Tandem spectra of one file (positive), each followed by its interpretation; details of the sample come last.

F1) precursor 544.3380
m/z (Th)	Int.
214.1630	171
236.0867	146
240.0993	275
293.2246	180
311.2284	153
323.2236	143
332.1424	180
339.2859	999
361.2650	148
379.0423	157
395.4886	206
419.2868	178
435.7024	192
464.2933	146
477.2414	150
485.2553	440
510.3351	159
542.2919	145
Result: Ion formula probably C26H52NNaO7P+. A better scan would help confirm this. Retention time: 396 s.

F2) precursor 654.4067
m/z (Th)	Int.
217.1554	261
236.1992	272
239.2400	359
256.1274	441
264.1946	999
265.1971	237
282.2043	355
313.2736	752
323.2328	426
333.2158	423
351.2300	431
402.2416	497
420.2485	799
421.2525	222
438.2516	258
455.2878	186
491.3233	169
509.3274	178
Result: Ion formula probably C32H56N5O9+. A better scan would help confirm this. Retention time: 387 s.
Chance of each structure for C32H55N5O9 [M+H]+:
- Stephensiolide E, CCCCCCC=CCCCC(=O)NC1C(=O)NC(CO)C(=O)NC(CO)C(=O)NC(C(C)C)C(=O)NC(C(C)C)C(=O)OC1C, p=24%
- something else, p=76%

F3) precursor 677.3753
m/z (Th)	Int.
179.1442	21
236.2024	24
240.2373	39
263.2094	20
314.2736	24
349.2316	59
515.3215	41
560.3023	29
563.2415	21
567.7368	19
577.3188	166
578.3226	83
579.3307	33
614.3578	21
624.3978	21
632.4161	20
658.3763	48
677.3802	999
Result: Losses from the precursor: C6H10O5 to 515.3215. Retention time: 387 s.

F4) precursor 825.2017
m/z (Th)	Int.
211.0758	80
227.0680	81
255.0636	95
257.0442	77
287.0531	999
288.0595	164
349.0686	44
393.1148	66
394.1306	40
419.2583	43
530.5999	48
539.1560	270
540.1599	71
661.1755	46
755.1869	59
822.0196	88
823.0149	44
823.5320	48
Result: Fragment formulas: 539.1560 C28H27O11+, 257.0442 C14H9O5+, 211.0758 C14H11O2+. Ion C43H37O17+, likely [M+H]+ of C43H36O17; structure open. Retention time: 340 s.

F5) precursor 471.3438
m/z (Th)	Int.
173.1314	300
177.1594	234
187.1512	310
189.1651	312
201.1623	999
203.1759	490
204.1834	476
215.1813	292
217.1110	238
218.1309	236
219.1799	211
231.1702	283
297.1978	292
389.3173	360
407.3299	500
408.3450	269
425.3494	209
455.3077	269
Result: Composition C30H47O4+; not identified further. A better scan would help confirm this. Some main peaks are unassigned, so the spectrum may be mixed. Retention time: 389 s.

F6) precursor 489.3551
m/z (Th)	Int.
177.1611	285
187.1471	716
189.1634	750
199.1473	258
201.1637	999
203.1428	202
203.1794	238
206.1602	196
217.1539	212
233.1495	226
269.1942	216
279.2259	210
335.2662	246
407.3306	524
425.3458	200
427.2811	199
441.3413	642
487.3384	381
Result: Composition C30H49O5+; not identified further. A better scan would help confirm this. Some main peaks are unassigned, so the spectrum may be mixed. Retention time: 347 s.

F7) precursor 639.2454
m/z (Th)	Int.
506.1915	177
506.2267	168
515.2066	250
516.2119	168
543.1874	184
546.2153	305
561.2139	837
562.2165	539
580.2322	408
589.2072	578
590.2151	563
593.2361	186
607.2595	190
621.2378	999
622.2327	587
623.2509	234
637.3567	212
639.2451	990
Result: Ion formula probably C35H35N4O8+. Retention time: 395 s.

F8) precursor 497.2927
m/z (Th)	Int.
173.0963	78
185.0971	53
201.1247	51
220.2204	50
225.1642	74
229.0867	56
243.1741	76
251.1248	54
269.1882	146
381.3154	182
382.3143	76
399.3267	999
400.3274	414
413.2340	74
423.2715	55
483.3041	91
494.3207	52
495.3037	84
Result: Assigned ions: 413.2340 C22H37O5S+, 399.3267 C27H43O2+, 243.1741 C17H23O+, 173.0963 C12H13O+. Ion C27H45O6S+, likely [M+H]+ of C27H44O6S; structure open. Class: Steroids and steroid derivatives. Retention time: 339 s.
Chance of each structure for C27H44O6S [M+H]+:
- asterasterol B, CC(CCCC(C)C1CCC2C3=CC(=O)C4CC(O)CCC4(C)C3CCC21C)COS(=O)(=O)O, p=10%
- CC(C)CCCC(C)C1CCC2C3C(=O)C=C4CC(O)(OS(=O)(=O)O)CCC4(C)C3CCC12C, p=4%
- something else, p=86%

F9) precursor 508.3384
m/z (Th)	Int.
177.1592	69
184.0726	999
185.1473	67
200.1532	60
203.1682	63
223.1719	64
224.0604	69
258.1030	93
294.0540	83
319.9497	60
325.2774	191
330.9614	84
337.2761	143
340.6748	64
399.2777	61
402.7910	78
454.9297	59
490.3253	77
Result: A weak lead: LPC 17:1, C25H50NO7P, [M+H]+. Retention time: 384 s.

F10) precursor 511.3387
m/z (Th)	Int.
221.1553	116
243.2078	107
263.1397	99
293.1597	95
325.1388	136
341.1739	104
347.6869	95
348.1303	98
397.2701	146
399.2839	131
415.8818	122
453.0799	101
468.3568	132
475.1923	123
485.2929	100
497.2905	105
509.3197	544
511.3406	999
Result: Ion formula probably C30H48NaO5+. A better scan would help confirm this. Retention time: 348 s.

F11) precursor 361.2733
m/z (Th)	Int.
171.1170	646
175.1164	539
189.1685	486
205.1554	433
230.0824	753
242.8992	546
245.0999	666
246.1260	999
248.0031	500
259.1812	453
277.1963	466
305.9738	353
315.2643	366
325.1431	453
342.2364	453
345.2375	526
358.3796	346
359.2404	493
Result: Composition C23H37O3+; not identified further. Some main peaks are unassigned, so the spectrum may be mixed. Retention time: 393 s.

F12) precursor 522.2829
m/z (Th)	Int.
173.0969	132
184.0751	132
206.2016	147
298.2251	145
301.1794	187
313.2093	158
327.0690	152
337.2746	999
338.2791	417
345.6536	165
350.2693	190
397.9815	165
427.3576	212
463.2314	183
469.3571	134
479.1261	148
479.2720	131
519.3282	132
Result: Composition C24H45NO9P+; not identified further. A better scan would help confirm this. Retention time: 371 s.

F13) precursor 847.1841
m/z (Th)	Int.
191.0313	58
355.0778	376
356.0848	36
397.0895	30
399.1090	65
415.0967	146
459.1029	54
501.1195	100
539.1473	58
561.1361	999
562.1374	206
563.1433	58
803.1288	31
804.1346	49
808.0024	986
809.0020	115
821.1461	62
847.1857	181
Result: Fragment formulas: 415.0967 C28H15O4+, 355.0778 C17H16NaO7+. Tentatively CC(=O)OC1C(COC(=O)C=Cc2ccc(O)cc2)OC(Oc2c(-c3ccc(O)cc3)oc3cc(O)cc(O)c3c2=O)C(OC(=O)C=Cc2ccc(O)cc2)C1OC(C)=O or a related isomer (C43H36O17, [M+Na]+). Class: Flavonoids. Retention time: 340 s.
Chance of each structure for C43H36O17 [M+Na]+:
- CC(=O)OC1C(COC(=O)C=Cc2ccc(O)cc2)OC(Oc2c(-c3ccc(O)cc3)oc3cc(O)cc(O)c3c2=O)C(OC(=O)C=Cc2ccc(O)cc2)C1OC(C)=O, p=37%
- CC(=O)OC1C(Oc2c(-c3ccc(O)cc3)oc3cc(O)cc(O)c3c2=O)OC(COC(=O)C=Cc2ccc(O)cc2)C(OC(=O)C=Cc2ccc(O)cc2)C1OC(C)=O, p=14%
- CC(=O)OCC1OC(Oc2c(-c3ccc(O)cc3)oc3cc(O)cc(O)c3c2=O)C(OC(=O)C=Cc2ccc(O)cc2)C(OC(C)=O)C1OC(=O)C=Cc1ccc(O)cc1, p=13%
- something else, p=36%

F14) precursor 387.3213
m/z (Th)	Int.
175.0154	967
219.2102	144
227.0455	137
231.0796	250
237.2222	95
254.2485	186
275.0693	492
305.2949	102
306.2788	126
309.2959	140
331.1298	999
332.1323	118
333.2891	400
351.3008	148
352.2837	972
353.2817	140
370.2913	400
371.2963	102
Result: Losses from the precursor: H2O + NH3 to 352.2837, 2 H2O to 351.3008, 3 H2O to 333.2891. Peaks explained: 352.2837 C21H38NO3+, 333.2891 C21H37N2O+, 254.2485 C16H32NO+. Composition C21H43N2O4+; not identified further. Retention time: 345 s.

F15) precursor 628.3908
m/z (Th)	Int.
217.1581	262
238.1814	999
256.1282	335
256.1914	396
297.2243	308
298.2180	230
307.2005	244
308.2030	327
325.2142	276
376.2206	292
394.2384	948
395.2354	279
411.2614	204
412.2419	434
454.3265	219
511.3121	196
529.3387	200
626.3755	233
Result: Ion C30H54N5O9+, likely [M+H]+ of C30H53N5O9; structure open. A better scan would help confirm this. Retention time: 367 s.
Chance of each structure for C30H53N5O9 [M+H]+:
- Stephensiolide C, CCCCCCCCCC(=O)NC1C(=O)NC(CO)C(=O)NC(CO)C(=O)NC(C(C)C)C(=O)NC(C(C)C)C(=O)OC1C, p=30%
- something else, p=70%

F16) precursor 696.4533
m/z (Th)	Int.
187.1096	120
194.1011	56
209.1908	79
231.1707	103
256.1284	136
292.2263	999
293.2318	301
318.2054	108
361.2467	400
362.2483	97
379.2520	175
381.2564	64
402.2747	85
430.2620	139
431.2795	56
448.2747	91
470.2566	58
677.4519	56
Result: Ion formula probably C35H62N5O9+. Retention time: 394 s.
Chance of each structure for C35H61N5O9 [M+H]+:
- Stephensiolide J, CCCCCCCCC=CCCCC(=O)NC1C(=O)NC(CO)C(=O)NC(CO)C(=O)NC(C(C)C)C(=O)NC(C(C)CC)C(=O)OC1C, p=38%
- something else, p=62%

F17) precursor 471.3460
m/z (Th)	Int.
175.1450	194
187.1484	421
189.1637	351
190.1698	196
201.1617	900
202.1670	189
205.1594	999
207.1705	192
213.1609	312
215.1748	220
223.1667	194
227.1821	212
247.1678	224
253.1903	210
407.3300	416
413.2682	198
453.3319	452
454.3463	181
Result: Losses from the precursor: CH2O2 + H2O to 407.3300. Fragments: 407.3300 C29H43O+, 205.1594 C14H21O+, 187.1484 C14H19+. Composition C30H47O4+; not identified further. Some main peaks are unassigned, so the spectrum may be mixed. Retention time: 347 s.

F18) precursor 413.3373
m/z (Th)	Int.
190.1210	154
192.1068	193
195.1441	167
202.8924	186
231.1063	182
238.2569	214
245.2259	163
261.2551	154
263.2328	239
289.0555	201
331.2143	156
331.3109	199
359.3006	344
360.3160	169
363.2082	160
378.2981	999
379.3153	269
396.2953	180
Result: Fragment formulas: 378.2981 C23H40NO3+, 331.3109 C22H39N2+, 263.2328 C13H31N2O3+. Ion formula probably C23H45N2O4+. Some main peaks are unassigned, so the spectrum may be mixed. Retention time: 356 s.

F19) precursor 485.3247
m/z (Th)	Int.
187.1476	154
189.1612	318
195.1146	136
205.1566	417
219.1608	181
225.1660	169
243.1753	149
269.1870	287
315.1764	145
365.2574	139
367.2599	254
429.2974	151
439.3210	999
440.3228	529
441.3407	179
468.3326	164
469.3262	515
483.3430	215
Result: Losses from the precursor: CH2O2 to 439.3210. Fragment formulas: 439.3210 C29H43O3+, 243.1753 C17H23O+, 187.1476 C14H19+. Composition C30H45O5+; not identified further. Some main peaks are unassigned, so the spectrum may be mixed. Retention time: 369 s.

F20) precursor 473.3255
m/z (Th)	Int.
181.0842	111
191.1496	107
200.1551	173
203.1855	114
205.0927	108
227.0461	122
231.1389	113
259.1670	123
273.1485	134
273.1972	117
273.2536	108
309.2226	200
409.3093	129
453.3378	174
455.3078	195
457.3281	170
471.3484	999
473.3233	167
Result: Losses from the precursor: CH2O2 + H2O to 409.3093. Fragment formulas: 409.3093 C28H41O2+, 273.1485 C17H21O3+. Ion formula probably C29H45O5+. Some main peaks are unassigned, so the spectrum may be mixed. Retention time: 386 s.

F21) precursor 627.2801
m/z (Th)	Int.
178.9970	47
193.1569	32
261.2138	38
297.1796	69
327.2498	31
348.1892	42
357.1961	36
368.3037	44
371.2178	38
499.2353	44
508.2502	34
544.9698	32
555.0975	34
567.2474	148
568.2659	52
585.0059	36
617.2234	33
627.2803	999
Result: Ion formula probably C35H39N4O7+. A better scan would help confirm this. Retention time: 360 s.
Chance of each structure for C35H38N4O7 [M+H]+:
- CCC1c2cc3[nH]c4c(c3C)C(=O)C(O)(C(=O)OC)c4c3nc(cc4[nH]c(cc(n2)C1C)c(C(C)=O)c4C)C(C)C3CCC(=O)O, p=11%
- something else, p=89%

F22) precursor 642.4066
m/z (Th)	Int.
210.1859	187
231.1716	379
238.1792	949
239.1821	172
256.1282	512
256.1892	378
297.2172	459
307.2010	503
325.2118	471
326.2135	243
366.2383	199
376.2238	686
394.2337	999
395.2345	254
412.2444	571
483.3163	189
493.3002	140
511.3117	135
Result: Fragment formulas: 412.2444 C20H34N3O6+, 394.2337 C20H32N3O5+, 376.2238 C20H30N3O4+, 238.1792 C14H24NO2+. Tentatively Stephensiolide D, CCCCCCCCCC(=O)NC1C(=O)NC(CO)C(=O)NC(CO)C(=O)NC(C(C)C)C(=O)NC(C(C)CC)C(=O)OC1C or a related isomer (C31H55N5O9, [M+H]+). Retention time: 382 s.
Chance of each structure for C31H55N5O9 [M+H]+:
- Stephensiolide D, CCCCCCCCCC(=O)NC1C(=O)NC(CO)C(=O)NC(CO)C(=O)NC(C(C)C)C(=O)NC(C(C)CC)C(=O)OC1C, p=35%
- something else, p=65%

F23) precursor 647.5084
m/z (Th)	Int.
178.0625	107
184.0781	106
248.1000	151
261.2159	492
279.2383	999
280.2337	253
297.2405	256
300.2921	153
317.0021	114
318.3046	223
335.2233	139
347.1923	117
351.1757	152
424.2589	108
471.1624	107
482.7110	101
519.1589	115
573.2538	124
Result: Ion formula probably C36H71O9+. A better scan would help confirm this. Some main peaks are unassigned, so the spectrum may be mixed. Retention time: 359 s.

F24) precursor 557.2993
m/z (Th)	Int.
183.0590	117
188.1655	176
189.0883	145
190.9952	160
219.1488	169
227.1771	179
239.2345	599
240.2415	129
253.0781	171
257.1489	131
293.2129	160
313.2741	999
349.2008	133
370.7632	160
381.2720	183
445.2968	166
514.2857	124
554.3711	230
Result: Ion formula probably C25H49O11S+. A better scan would help confirm this. Retention time: 390 s.

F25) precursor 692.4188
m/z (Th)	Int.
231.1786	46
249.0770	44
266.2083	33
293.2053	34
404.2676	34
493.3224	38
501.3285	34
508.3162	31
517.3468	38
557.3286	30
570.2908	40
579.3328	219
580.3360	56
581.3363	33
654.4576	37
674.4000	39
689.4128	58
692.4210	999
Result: Composition C33H59N5NaO9+; not identified further. Another ion of the same compound would help confirm this. Retention time: 380 s.

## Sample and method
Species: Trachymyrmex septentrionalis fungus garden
MS platform: maXis
Study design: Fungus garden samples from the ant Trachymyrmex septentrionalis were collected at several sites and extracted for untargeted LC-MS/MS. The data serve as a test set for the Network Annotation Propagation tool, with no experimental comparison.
Material: fungus garden
Extract: dichloromethane/methanol
Method: C18 reversed phase, ESI, maXis Q-TOF
Title: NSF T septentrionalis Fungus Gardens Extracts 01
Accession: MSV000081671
